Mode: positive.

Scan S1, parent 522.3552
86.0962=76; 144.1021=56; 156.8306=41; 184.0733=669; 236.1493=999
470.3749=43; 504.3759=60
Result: Composition C26H53NO7P+; not identified further. Eluted at 18.3 min.

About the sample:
Source given for the study: environmental samples
MS platform: Q Exactive
Preparation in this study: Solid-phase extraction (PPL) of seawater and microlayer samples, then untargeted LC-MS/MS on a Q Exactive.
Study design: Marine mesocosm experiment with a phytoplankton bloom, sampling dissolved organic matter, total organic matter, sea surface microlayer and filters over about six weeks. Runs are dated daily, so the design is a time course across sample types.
Extract: solid-phase extraction (PPL)
Setting: seaspray mesocosm
Material: total organic matter
Title: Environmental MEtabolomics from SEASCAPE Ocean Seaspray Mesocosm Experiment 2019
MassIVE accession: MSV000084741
